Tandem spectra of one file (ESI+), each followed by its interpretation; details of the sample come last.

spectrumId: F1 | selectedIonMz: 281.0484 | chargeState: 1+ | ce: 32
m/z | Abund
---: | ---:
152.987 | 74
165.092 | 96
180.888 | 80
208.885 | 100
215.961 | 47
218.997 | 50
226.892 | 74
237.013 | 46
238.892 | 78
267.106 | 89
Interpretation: Reads as inorganic or metal-containing ion. A better scan would help confirm this. (p = 0.78). It comes off at 994 s.

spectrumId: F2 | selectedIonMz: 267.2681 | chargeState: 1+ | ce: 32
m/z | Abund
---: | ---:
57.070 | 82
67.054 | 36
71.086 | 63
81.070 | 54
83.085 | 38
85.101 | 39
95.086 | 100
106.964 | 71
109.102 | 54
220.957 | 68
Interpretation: Tentative composition C18H35O+. (p = 0.52) The spectrum may be mixed. It comes off at 1004 s.
Peak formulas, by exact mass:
57.070 C4H9+
67.054 C5H7+
71.086 C5H11+
81.070 C6H9+
83.085 C6H11+
85.101 C6H13+
95.086 C7H11+
109.102 C8H13+

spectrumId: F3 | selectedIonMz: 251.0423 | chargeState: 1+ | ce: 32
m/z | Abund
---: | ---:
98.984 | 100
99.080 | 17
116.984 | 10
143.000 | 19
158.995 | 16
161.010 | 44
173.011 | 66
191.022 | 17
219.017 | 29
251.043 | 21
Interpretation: Reads as metal adduct ion. (p = 0.53) The spectrum may be mixed. It comes off at 999 s.

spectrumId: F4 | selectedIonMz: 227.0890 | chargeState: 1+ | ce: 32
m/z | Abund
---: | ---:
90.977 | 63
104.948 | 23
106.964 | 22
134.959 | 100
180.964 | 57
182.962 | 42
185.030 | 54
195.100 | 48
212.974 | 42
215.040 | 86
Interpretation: Reads as inorganic or metal-containing ion. (p = 0.80) The spectrum may be mixed. It comes off at 999 s.

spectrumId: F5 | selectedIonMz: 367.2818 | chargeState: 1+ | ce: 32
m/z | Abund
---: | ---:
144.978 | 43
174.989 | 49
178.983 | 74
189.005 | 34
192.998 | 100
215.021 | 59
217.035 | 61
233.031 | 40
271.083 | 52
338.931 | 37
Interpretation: Tentative composition C20H40NaO4+. This ion alone may not settle the call. Some main peaks are unassigned, so the spectrum may be mixed. The spectrum may be mixed. It comes off at 992 s.

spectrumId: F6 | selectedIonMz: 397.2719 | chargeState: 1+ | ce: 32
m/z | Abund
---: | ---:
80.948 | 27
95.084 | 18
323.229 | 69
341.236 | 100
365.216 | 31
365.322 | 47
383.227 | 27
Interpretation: The ion is C21H42KO4+. This ion alone may not settle the call. Some main peaks are unassigned, so the spectrum may be mixed. It comes off at 996 s.

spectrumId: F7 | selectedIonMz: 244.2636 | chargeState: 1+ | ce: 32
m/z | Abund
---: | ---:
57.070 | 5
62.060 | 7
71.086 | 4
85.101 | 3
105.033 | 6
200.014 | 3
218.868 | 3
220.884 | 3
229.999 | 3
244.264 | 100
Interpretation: Tentative composition C15H34NO+. It comes off at 993 s.

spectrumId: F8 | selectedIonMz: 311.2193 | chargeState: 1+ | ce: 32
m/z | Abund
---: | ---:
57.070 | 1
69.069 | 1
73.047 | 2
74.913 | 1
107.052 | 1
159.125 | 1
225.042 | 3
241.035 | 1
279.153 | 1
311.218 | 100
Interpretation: Reads as siloxane background ion. (p = 0.95). It comes off at 995 s.

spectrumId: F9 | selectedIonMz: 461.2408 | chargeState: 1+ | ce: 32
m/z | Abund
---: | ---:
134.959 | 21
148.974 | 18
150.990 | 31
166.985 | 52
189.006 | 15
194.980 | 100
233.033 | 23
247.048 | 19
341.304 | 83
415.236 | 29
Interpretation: Mass differences fit CH2O2 to 415.236. No formula scored well. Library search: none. It comes off at 1000 s.

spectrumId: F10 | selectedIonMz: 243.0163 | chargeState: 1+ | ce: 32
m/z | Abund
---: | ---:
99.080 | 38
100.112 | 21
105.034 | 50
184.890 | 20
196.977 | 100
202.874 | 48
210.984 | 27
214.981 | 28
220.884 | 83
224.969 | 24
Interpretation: Reads as inorganic or metal-containing ion. (p = 0.80) The spectrum may be mixed. It comes off at 992 s.

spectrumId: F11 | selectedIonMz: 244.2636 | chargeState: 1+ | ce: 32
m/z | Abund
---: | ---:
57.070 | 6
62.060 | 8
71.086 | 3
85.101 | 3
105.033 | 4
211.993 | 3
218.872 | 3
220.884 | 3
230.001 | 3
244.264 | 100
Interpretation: Likely formula C15H33NO ([M+H]+, ion C15H34NO+). It comes off at 1001 s.

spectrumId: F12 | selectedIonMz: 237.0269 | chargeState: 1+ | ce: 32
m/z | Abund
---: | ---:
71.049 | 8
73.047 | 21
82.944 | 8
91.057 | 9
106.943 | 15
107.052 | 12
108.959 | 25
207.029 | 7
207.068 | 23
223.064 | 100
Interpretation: Reads as siloxane background ion. (p = 0.95) The spectrum may be mixed. It comes off at 999 s.

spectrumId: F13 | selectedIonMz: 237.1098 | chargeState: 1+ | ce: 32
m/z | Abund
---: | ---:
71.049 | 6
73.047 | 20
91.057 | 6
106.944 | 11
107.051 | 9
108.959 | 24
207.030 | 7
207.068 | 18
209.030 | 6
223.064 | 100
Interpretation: Reads as siloxane background ion. (p = 0.95) The spectrum may be mixed. It comes off at 999 s.

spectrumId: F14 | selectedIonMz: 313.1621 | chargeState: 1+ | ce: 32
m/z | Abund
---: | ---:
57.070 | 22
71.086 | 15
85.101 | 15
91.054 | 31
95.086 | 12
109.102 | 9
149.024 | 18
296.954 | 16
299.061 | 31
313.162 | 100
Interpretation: By mass alone: 109.102 C8H13+, 95.086 C7H11+, 91.054 C7H7+, 85.101 C6H13+, 71.086 C5H11+, 57.070 C4H9+. Commonly read as 91.054 (benzyl or tropylium), though other structures fit. No formula scored well. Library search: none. The spectrum may be mixed. It comes off at 999 s.

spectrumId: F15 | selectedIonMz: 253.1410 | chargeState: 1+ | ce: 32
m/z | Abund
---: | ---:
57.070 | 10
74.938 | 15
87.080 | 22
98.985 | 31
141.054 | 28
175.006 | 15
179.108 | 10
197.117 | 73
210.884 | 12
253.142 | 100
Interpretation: By mass alone: 87.080 C5H11O+, 57.070 C4H9+. No formula scored well. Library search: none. The spectrum may be mixed. It comes off at 998 s.

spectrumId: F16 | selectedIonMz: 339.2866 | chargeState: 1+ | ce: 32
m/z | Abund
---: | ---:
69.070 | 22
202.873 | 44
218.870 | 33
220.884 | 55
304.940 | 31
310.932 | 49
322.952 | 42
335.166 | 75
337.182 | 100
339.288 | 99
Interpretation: By mass alone: 69.070 C5H9+. No formula scored well. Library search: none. It comes off at 1002 s.

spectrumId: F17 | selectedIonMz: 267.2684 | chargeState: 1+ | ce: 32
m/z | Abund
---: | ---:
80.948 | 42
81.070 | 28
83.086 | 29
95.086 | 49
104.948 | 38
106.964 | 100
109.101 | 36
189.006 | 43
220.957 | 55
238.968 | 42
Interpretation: Tentative composition C18H35O+. Some main peaks are unassigned, so the spectrum may be mixed. The spectrum may be mixed. It comes off at 993 s.

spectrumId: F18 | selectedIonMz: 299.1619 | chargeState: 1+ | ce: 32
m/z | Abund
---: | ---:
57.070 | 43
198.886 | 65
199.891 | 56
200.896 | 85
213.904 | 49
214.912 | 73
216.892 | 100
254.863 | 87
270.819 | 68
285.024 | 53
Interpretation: Tentative composition C17H24NaO3+. This ion alone may not settle the call. Some main peaks are unassigned, so the spectrum may be mixed. It comes off at 999 s.

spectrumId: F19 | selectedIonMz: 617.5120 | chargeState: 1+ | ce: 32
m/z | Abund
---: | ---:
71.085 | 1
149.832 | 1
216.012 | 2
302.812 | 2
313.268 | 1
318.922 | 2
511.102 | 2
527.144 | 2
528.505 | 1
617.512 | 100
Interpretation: The ion is C37H70NaO5+. A better scan would help confirm this. It comes off at 1002 s.

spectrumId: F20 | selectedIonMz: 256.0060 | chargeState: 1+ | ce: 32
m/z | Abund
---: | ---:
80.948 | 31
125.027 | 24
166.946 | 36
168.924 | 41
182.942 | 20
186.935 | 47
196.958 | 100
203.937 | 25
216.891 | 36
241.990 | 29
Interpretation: Reads as inorganic or metal-containing ion. (p = 0.80). It comes off at 999 s.

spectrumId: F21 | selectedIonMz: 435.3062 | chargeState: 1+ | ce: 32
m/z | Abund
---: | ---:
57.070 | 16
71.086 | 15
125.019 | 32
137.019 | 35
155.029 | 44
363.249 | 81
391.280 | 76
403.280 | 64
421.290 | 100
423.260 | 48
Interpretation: Mass differences fit CH4O to 403.280. By mass alone: 71.086 C5H11+, 57.070 C4H9+. Candidate ion formulas, none certain: C21H43N2O7+ 0.34. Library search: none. It comes off at 996 s.

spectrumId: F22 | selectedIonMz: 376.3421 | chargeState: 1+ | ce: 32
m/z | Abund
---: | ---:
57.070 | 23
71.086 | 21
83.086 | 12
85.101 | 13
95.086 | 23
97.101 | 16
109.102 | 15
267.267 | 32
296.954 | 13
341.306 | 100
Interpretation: Tentatively the lipid MG 18:0 (C21H42O4, [M+NH4]+). (p = 0.50). It comes off at 996 s.
Peak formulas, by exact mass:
57.070 C4H9+
71.086 C5H11+
83.086 C6H11+
85.101 C6H13+
95.086 C7H11+
97.101 C7H13+
109.102 C8H13+
341.306 C21H41O3+ (loss of H2O + NH3)

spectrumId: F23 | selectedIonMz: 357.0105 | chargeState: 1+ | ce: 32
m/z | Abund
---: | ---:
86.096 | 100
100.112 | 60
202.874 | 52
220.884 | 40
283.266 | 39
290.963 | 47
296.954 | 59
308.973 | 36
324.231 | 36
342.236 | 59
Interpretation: Reads as inorganic or metal-containing ion. A better scan would help confirm this. (p = 0.78). It comes off at 995 s.

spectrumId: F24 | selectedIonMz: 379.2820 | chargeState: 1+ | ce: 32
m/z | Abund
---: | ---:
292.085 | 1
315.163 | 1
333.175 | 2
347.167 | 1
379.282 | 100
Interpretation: The ion is C21H40NaO4+. This ion alone may not settle the call. It comes off at 997 s.

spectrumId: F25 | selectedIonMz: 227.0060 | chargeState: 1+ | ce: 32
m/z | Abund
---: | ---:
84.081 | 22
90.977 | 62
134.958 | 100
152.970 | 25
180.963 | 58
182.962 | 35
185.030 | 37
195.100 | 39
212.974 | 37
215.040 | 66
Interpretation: Likely nickel adduct ion: NiC6H12NO3Na+. (p = 0.52) The spectrum may be mixed. It comes off at 997 s.

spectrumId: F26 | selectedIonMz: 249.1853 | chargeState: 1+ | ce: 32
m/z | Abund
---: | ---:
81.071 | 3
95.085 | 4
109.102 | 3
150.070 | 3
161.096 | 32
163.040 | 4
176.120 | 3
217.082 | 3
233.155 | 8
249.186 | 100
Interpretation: Likely formula C16H24O2 ([M+H]+, ion C16H25O2+). A better scan would help confirm this. (p = 0.79) The spectrum may be mixed. It comes off at 993 s.
Peak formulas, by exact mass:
81.071 C6H9+
95.085 C7H11+
109.102 C8H13+
161.096 C11H13O+ (loss of C5H12O)
176.120 C12H16O+•
249.186 precursor

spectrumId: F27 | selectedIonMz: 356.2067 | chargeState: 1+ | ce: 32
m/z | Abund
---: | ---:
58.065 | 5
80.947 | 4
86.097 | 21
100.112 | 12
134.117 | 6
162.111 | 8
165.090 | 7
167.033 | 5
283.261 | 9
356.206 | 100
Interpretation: By mass alone: 100.112 C6H14N+, 86.097 C5H12N+, 58.065 C3H8N+. Commonly read as 86.097 (leucine or isoleucine immonium), though other structures fit. No formula scored well. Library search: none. It comes off at 999 s.

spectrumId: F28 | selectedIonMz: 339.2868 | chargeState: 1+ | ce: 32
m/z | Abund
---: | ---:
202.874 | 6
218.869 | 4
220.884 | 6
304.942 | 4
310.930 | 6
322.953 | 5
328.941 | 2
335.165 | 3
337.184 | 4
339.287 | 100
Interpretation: No formula scored well. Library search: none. The spectrum may be mixed. It comes off at 995 s.

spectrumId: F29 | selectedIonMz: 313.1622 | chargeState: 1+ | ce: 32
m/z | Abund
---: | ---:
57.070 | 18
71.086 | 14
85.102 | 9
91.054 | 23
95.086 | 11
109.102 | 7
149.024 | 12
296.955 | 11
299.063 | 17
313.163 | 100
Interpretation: By mass alone: 109.102 C8H13+, 95.086 C7H11+, 91.054 C7H7+, 85.102 C6H13+, 71.086 C5H11+, 57.070 C4H9+. Commonly read as 91.054 (benzyl or tropylium), though other structures fit. No formula scored well. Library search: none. The spectrum may be mixed. It comes off at 995 s.

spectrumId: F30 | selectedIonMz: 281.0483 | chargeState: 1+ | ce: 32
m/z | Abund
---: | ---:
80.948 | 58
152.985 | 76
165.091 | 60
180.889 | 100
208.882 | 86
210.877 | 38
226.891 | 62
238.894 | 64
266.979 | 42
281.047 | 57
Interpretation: Reads as inorganic or metal-containing ion. (p = 0.80). It comes off at 998 s.

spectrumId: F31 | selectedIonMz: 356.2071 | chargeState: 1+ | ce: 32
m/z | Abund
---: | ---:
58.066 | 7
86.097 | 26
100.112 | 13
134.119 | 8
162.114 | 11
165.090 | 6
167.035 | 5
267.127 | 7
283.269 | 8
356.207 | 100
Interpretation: By mass alone: 100.112 C6H14N+, 86.097 C5H12N+, 58.066 C3H8N+. Commonly read as 86.097 (leucine or isoleucine immonium), though other structures fit. No formula scored well. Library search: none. It comes off at 993 s.

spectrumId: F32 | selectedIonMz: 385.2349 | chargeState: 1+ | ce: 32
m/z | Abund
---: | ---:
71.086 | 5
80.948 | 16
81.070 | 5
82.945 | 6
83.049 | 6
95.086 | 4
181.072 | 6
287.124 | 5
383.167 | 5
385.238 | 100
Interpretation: By mass alone: 95.086 C7H11+, 83.049 C5H7O+, 81.070 C6H9+, 71.086 C5H11+. No formula scored well. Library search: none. It comes off at 993 s.

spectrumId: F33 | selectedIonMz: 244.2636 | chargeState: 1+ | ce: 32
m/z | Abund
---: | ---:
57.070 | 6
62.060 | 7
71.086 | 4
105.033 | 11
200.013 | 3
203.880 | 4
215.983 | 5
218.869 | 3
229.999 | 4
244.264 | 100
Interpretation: Likely formula C15H33NO ([M+H]+, ion C15H34NO+). It comes off at 997 s.

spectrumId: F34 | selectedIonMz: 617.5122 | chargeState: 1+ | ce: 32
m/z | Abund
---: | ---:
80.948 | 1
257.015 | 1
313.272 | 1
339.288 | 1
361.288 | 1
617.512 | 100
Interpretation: Tentative composition C37H70NaO5+. It comes off at 998 s.

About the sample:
Sample origin: Homo sapiens
Mass spectrometer: Thermo Q Exactive HF-X Orbitrap
Clinical group: low semen quality
Birth outcome: Live birth
Material: seminal plasma
Sample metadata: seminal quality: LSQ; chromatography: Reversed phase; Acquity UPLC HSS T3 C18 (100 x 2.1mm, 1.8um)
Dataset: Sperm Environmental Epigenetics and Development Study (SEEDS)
